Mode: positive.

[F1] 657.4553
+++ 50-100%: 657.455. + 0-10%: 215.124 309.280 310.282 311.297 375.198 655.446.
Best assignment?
Best ion formula, uncertain: C34H66NaO10+. This scan alone may not settle the call. RT = 7.5 min

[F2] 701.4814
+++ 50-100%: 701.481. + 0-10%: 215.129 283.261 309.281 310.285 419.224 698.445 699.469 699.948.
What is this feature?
Best ion formula, uncertain: C36H70NaO11+. RT = 7.5 min

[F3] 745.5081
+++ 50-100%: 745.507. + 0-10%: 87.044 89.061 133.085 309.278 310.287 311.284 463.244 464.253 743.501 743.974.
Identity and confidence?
Best ion formula, uncertain: C38H74NaO12+. This scan alone may not settle the call. RT = 7.5 min

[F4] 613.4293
+++ 50-100%: 613.429 [C32H62NaO9+ precursor]. + 0-10%: 309.280 [C20H37O2+] 311.294 [C20H39O2+] 331.174 [C14H28NaO7+].
Best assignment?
Likely formula C32H62O9 ([M+Na]+, ion C32H62NaO9+). (p = 0.84). RT = 7.5 min.
Ranked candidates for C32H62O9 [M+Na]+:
- CCCCCCCCC=CCCCCCCCC(=O)OCCOCCOCCOCCOCCOCCOCCO (in silico) 0.20
- none of these 0.80

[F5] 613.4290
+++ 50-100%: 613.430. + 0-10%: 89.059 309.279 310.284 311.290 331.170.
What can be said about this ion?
The ion is C32H62NaO9+. This scan alone may not settle the call. RT = 7.5 min

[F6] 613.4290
+++ 50-100%: 613.428 [C32H62NaO9+ precursor]. + 0-10%: 133.087 215.126 [C9H20NaO4+] 309.280 [C20H37O2+] 310.284 311.296 [C20H39O2+] 312.301 329.308 331.176 [C16H27O7+] 611.401.
Identity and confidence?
Likely formula C32H62O9 ([M+Na]+, ion C32H62NaO9+). (p = 0.82). RT = 7.5 min.
Ranked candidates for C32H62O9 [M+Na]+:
- CCCCCCCCC=CCCCCCCCC(=O)OCCOCCOCCOCCOCCOCCOCCO (in silico) 0.15
- CCCCCCCCC=CCCCCCCCCOCCOCC(OCCO)C1OCC(OCCO)C1OCCO 0.12
- none of these 0.73

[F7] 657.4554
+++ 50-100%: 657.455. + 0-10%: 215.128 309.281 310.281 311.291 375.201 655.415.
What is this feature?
The ion is C34H66NaO10+. RT = 7.5 min

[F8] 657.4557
+++ 50-100%: 657.455 [C34H66NaO10+ precursor]. + 0-10%: 89.059 309.279 [C20H37O2+] 310.283 311.293 375.199 [C16H32NaO8+] 655.416.
Identity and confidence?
[M+Na]+ of C34H66O10; a weak lead is CCCCCCCCC=CCCCCCCCC(=O)OCCOCCOCCOCCOCCOCCOCCOCCO or something close to it. (p = 0.65). RT = 7.5 min.
Ranked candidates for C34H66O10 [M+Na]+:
- CCCCCCCCC=CCCCCCCCC(=O)OCCOCCOCCOCCOCCOCCOCCOCCO 0.65
- none of these 0.35
